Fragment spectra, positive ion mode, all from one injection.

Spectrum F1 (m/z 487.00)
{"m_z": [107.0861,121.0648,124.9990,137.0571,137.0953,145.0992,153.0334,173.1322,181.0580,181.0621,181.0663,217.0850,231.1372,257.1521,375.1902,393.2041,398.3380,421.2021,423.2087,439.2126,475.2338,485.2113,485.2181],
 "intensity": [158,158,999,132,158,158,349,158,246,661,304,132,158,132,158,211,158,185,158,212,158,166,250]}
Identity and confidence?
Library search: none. No confident formula. Fragments with one fitting formula: 173.1322 C13H17+, 121.0648 C8H9O+. Observed at 10.5 min.

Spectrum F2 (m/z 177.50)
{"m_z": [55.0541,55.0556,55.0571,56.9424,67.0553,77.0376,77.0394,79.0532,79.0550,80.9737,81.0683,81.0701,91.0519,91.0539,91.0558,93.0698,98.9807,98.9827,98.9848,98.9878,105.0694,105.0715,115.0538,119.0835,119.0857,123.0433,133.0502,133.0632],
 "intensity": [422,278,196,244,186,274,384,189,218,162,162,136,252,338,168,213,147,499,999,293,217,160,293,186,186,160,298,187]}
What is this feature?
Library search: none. No confident formula. Observed at 6.7 min.

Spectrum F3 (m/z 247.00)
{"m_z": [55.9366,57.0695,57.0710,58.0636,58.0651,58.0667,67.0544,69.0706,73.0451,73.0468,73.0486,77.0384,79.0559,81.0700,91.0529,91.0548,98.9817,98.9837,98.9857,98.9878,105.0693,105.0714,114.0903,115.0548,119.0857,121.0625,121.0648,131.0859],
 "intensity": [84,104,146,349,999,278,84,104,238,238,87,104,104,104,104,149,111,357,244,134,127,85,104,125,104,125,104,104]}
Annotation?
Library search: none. No confident formula. Fragments with one fitting formula: 77.0384 C6H5+, 67.0544 C5H7+. Observed at 4.4 min.

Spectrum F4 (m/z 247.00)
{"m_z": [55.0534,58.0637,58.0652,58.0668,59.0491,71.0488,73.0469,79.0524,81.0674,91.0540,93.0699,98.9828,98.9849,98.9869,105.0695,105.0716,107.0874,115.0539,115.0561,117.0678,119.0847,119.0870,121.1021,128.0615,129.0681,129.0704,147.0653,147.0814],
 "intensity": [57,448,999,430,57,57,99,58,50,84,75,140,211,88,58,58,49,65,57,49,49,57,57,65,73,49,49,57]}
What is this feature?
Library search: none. No confident formula. Fragments with one fitting formula: 91.0540 C7H7+, 71.0488 C4H7O+. Observed at 6.6 min.

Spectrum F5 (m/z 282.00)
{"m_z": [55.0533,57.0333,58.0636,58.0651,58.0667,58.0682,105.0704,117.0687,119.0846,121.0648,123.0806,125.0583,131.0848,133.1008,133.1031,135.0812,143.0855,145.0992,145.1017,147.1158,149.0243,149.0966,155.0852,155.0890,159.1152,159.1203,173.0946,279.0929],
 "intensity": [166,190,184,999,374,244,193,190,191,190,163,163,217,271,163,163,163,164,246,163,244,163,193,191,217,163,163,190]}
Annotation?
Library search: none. No confident formula. Fragments with one fitting formula: 58.0651 C3H8N+, 57.0333 C3H5O+. Observed at 6.7 min.

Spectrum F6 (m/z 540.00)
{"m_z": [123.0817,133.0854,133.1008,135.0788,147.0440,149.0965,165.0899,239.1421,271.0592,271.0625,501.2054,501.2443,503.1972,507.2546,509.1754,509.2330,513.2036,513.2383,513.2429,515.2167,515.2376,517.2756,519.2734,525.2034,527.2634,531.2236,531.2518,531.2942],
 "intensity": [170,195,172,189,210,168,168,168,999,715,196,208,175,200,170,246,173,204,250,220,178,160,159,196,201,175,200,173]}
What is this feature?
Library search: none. No confident formula. Fragments with one fitting formula: 149.0965 C10H13O+. Observed at 10.6 min.

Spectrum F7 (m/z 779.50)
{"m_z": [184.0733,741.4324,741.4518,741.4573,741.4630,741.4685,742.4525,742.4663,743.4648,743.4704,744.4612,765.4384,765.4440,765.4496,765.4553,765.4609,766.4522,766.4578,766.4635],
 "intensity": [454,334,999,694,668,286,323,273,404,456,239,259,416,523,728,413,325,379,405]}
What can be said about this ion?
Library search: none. No confident formula. Observed at 17.7 min.

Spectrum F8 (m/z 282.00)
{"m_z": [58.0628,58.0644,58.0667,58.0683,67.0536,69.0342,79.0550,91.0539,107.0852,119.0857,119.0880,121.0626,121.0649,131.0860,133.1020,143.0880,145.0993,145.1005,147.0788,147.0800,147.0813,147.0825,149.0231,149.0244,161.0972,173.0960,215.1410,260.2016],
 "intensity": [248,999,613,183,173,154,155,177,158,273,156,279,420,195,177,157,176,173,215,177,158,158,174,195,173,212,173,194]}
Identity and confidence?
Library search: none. No confident formula. Observed at 7.9 min.

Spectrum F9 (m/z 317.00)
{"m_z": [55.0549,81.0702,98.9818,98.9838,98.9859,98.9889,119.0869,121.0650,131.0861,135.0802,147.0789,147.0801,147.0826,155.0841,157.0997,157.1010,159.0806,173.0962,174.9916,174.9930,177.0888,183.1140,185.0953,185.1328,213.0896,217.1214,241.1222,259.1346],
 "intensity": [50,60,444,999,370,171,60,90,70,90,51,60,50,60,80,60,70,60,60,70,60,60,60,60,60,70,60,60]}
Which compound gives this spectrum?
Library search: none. No confident formula. Fragments with one fitting formula: 81.0702 C6H9+. Observed at 6.5 min.

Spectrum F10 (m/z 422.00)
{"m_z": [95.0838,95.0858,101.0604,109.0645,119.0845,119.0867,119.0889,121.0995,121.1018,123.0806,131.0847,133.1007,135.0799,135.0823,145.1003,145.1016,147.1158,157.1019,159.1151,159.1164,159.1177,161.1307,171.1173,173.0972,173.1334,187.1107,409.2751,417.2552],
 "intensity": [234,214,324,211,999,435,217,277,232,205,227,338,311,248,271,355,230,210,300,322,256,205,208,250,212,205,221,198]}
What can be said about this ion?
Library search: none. No confident formula. Fragments with one fitting formula: 171.1173 C13H15+, 123.0806 C8H11O+, 109.0645 C7H9O+, 95.0858 C7H11+. Observed at 13.4 min.

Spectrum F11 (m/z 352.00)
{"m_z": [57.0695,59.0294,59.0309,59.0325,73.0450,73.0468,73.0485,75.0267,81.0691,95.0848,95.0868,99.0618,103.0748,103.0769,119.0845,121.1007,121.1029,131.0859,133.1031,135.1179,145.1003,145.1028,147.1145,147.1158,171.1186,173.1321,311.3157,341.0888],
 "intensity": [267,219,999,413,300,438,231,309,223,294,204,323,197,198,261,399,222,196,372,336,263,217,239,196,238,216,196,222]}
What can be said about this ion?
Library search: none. No confident formula. Fragments with one fitting formula: 131.0859 C10H11+, 57.0695 C4H9+. Observed at 15.0 min.

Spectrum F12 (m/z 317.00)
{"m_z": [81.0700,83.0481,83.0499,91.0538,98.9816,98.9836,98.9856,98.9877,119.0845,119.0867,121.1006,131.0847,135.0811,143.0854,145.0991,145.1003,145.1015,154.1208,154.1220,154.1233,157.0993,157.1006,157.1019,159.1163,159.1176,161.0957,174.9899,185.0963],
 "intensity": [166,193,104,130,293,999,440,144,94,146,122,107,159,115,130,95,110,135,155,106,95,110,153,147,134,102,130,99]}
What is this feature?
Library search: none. No confident formula. Fragments with one fitting formula: 81.0700 C6H9+. Observed at 9.6 min.

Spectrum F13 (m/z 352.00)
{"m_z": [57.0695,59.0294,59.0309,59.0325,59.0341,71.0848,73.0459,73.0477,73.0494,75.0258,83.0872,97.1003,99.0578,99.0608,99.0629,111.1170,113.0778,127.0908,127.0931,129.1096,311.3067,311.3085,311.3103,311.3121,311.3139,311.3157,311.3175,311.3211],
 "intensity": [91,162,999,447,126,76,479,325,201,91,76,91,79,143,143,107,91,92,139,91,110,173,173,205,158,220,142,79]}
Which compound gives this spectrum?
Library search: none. No confident formula. Fragments with one fitting formula: 111.1170 C8H15+, 57.0695 C4H9+. Observed at 22.0 min.

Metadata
Species named by the depositors: Water
Sample metadata: material: river water passive sampler extract; method: in-house method, reversed-phase LC-HRMS
Accession: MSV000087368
